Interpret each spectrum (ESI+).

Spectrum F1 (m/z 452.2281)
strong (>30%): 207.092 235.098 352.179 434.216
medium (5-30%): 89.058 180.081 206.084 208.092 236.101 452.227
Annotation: Likely Valeryl-4-hydroxyvalsartan, CC(O)CCC(=O)N(Cc1ccc(-c2ccccc2-c2nn[nH]n2)cc1)C(C(=O)O)C(C)C (C24H29N5O4, [M+H]+). Likely class: Carboxylic acids and derivatives. Retention 246 s.
Ranked candidates for C24H29N5O4 [M+H]+: Valeryl-4-hydroxyvalsartan, CC(O)CCC(=O)N(Cc1ccc(-c2ccccc2-c2nn[nH]n2)cc1)C(C(=O)O)C(C)C 0.86; other 0.14
Peaks: 180.081 C13H10N+; 206.084 C14H10N2+•; 207.092 C14H11N2+; 235.098 C14H11N4+ (piece *Cc1ccc(-c2ccccc2-c2nn[nH]n2)cc1); 352.179 C21H24N2O3+•; 434.216 C24H28N5O3+ loss of H2O; 452.227 C24H30N5O4+ precursor

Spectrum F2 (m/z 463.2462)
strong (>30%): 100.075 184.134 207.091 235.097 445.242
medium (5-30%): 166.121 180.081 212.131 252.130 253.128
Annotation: C25H31N6O3+; most likely C25H30N6O3 as [M+H]+. No structure assigned. Retention 242 s.
Peaks: 100.075 C5H10NO+; 166.121 C8H14N4+•; 180.081 C13H10N+; 184.134 C10H18NO2+; 207.091 C14H11N2+; 212.131 C14H16N2+•; 235.097 C14H11N4+; 253.128 C11H17N4O3+

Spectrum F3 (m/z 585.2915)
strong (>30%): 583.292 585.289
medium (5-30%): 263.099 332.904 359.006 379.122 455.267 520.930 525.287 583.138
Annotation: Tentative composition C24H50KO13+. A better scan would help confirm this. Retention 185 s.

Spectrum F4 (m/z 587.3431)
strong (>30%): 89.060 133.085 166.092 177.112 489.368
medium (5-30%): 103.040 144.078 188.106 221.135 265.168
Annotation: By mass alone: 103.040 C4H7O3+, 89.060 C4H9O2+. No formula scored well. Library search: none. Retention 245 s.

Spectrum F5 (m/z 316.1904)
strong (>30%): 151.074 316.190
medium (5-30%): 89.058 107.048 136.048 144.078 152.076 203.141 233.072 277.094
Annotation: Tentative composition C19H26NO3+. Retention 189 s.
Peaks: 107.048 C7H7O+; 151.074 C9H11O2+; 316.190 C19H26NO3+ precursor

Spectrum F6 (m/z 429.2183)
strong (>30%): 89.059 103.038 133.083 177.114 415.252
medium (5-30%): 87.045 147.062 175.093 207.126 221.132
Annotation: By mass alone: 103.038 C4H7O3+, 89.059 C4H9O2+. No formula scored well. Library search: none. Retention 173 s.

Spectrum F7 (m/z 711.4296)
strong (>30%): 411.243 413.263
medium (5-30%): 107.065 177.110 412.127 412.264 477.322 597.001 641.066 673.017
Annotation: No formula scored well. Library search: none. Retention 315 s.

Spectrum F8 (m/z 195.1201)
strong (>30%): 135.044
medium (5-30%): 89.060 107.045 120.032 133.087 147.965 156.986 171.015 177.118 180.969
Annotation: No formula scored well. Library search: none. Retention 127 s.

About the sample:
Organism or sample type: Homo sapiens
Instrument: maXis
Study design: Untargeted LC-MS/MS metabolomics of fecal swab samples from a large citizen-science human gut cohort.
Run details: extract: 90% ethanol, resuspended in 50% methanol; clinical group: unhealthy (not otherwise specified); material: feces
Title: AmericanGut3K dataset
Repository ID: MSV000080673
